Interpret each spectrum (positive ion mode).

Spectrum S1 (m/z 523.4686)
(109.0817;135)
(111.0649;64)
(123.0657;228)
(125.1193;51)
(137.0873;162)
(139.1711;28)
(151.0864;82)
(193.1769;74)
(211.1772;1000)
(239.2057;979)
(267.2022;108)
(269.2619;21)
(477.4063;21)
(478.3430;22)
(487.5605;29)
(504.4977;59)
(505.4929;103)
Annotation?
The ion is C33H63O4+. This scan alone may not settle the call. Eluted at 55.7 min.

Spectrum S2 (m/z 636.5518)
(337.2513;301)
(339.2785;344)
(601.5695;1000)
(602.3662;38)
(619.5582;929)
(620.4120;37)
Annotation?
The ion is C39H74NO5+. This scan alone may not settle the call. Eluted at 56.9 min.

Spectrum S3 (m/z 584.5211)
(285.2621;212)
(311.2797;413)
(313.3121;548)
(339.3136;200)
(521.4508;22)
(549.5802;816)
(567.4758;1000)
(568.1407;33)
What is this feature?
Ion formula probably C35H70NO5+. Much of the strong signal is not assigned to this ion. Eluted at 56.0 min.

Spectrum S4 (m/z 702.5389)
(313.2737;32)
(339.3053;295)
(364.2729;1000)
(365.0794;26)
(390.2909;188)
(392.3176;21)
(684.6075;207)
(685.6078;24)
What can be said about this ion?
Ion formula probably C39H77NO7P+. This ion alone may not settle the call. Eluted at 57.7 min.

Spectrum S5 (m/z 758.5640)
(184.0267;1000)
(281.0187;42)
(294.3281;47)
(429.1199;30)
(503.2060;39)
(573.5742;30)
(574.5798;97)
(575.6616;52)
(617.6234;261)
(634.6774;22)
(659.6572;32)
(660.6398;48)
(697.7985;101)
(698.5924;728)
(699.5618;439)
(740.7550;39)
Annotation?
Ion formula probably C42H81NO8P+. This scan alone may not settle the call. Eluted at 56.9 min.

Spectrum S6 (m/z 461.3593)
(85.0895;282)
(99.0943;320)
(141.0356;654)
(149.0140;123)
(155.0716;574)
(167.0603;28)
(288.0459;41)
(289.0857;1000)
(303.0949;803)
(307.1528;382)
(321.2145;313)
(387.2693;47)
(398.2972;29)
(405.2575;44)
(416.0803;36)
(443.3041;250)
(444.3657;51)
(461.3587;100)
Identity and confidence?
Ion formula probably C29H49O4+. This scan alone may not settle the call. Much of the strong signal is not assigned to this ion. Eluted at 57.3 min.

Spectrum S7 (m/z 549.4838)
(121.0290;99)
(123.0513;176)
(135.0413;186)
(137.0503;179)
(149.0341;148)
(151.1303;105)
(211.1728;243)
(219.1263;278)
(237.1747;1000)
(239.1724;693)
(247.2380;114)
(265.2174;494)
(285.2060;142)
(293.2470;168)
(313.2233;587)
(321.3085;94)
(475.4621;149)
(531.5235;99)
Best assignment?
The ion is C35H65O4+. This scan alone may not settle the call. Eluted at 56.1 min.

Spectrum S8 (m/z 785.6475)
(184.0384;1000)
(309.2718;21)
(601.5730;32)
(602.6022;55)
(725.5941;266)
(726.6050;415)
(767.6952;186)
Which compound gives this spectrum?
Probably SM 40:2;O2, C45H89N2O6P, as [M+H]+. This scan alone may not settle the call. Eluted at 58.1 min.
Peak assignments: 725.5941 C42H82N2O5P+ (C3H8O lost); 184.0384 C11H6NO2+

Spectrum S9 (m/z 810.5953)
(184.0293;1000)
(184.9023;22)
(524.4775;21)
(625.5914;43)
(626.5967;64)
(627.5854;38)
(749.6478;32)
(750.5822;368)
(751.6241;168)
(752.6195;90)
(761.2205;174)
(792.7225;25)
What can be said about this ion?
Ion C46H85NO8P+, likely [M+H]+ of C46H84NO8P; structure open. Eluted at 56.9 min.
Peak assignments: 625.5914 C43H77O2+ (C3H8NO6P lost)

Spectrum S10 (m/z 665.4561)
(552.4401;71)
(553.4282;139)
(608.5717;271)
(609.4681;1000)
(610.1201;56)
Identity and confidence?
Ion formula probably C42H64O4P+. The selected precursor is its M+2 isotope peak. Eluted at 56.0 min.

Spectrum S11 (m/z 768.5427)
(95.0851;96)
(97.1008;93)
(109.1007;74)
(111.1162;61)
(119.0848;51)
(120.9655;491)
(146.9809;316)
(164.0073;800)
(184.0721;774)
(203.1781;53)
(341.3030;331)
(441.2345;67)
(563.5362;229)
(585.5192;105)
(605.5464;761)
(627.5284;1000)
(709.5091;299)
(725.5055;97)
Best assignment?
Neutral losses: C2H8NO4P to 627.5284. Small ions: 119.0848 C9H11+, 111.1162 C8H15+, 109.1007 C8H13+, 97.1008 C7H13+, 95.0851 C7H11+. Eluted at 57.6 min.

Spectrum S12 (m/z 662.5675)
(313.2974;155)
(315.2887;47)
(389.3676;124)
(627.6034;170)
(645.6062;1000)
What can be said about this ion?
The ion is C41H76NO5+. This scan alone may not settle the call. Much of the strong signal is not assigned to this ion. Eluted at 58.2 min.

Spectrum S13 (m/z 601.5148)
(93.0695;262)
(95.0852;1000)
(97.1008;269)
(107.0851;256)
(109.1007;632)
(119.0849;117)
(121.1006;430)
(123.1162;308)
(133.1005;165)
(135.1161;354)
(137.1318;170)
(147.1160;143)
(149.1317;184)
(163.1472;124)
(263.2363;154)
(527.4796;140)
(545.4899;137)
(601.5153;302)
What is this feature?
Ion formula probably C39H69O4+. Eluted at 57.0 min.
Peak assignments: 601.5153 precursor; 545.4899 C36H65O3+ (C3H4O lost); 527.4796 C36H63O2+ (C3H6O2 lost); 263.2363 C18H31O+; 163.1472 C12H19+; 149.1317 C11H17+; 147.1160 C11H15+; 137.1318 C10H17+; 135.1161 C10H15+; 133.1005 C10H13+; 123.1162 C9H15+; 121.1006 C9H13+; 119.0849 C9H11+; 109.1007 C8H13+; 107.0851 C8H11+; 97.1008 C7H13+; 95.0852 C7H11+; 93.0695 C7H9+

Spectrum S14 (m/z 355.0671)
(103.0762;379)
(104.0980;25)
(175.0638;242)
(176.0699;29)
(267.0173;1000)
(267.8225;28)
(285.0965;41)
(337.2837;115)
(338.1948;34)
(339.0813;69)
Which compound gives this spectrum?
Likely siloxane background ion. This scan alone may not settle the call. Eluted at 56.1 min.

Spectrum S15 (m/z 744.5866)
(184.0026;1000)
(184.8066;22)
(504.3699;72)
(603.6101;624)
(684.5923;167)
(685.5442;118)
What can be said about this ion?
Ion formula probably C42H83NO7P+. This scan alone may not settle the call. Eluted at 57.7 min.

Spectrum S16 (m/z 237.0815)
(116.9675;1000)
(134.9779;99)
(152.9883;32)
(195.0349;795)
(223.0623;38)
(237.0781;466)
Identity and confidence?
Reads as calcium adduct ion (CaC8H21O3S+). Eluted at 56.9 min.

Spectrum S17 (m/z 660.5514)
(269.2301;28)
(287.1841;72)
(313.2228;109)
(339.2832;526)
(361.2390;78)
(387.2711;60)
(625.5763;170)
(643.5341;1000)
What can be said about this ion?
The ion is C41H74NO5+. This scan alone may not settle the call. Eluted at 56.6 min.

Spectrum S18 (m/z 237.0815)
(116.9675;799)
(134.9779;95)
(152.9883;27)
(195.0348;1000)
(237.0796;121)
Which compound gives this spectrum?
Reads as calcium adduct ion (CaC8H21O3S+). Eluted at 57.9 min.

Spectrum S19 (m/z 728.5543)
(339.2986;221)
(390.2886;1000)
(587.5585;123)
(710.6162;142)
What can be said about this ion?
Ion C41H79NO7P+, likely [M+H]+ of C41H78NO7P; structure open. Class: Glycerophospholipids. This scan alone may not settle the call. Eluted at 56.0 min.

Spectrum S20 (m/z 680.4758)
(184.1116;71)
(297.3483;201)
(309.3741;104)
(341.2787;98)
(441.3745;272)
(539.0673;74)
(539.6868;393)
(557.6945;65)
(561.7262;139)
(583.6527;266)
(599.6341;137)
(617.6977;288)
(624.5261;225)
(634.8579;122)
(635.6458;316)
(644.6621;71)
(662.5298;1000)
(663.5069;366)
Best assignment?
Ion formula probably C42H67NO4P+. This ion alone may not settle the call. Much of the strong signal is not assigned to this ion. Eluted at 55.9 min.

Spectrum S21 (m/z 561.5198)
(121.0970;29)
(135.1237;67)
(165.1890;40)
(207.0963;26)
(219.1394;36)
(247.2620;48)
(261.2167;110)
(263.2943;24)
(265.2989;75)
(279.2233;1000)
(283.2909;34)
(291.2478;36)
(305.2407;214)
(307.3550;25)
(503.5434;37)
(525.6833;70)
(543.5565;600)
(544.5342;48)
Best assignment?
Ion formula probably C37H69O3+. This scan alone may not settle the call. Much of the strong signal is not assigned to this ion. Eluted at 56.0 min.

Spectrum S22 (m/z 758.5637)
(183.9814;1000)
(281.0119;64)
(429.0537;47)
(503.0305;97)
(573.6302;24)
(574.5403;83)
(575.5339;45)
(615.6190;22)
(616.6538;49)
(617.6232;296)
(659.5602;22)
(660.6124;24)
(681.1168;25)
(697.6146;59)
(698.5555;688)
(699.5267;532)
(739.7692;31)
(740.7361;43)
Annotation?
Ion formula probably C42H81NO8P+. This scan alone may not settle the call. Much of the strong signal is not assigned to this ion. Eluted at 57.9 min.

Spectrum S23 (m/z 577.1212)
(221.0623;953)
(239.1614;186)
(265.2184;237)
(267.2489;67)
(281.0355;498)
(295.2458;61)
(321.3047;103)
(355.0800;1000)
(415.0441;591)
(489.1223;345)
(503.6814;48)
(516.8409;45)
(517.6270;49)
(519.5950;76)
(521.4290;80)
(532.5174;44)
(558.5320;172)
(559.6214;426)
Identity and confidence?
Likely siloxane background ion. This scan alone may not settle the call. Eluted at 56.1 min.

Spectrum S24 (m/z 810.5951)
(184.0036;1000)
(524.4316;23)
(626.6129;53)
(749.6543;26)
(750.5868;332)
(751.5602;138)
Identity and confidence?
Ion formula probably C46H85NO8P+. This scan alone may not settle the call. Eluted at 55.8 min.

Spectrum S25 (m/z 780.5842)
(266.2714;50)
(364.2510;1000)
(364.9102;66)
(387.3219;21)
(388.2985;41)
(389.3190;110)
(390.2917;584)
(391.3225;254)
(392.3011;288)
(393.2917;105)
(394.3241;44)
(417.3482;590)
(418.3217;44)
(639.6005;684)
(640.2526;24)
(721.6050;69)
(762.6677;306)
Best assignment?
The ion is C45H83NO7P+. Class: Glycerophospholipids. This scan alone may not settle the call. Eluted at 57.8 min.
Peak assignments: 391.3225 C28H41N+•; 389.3190 C29H41+; 388.2985 C28H38N+

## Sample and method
Organism: Mus musculus
Acquired on: LTQ Orbitrap Velos Pro
Study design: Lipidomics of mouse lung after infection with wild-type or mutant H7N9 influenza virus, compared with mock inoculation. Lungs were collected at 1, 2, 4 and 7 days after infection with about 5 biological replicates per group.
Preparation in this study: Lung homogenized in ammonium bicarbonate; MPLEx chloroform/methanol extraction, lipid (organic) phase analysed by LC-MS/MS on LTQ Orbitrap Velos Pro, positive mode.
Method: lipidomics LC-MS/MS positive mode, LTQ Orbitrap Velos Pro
Material: lung
Time: 1 days
Dataset: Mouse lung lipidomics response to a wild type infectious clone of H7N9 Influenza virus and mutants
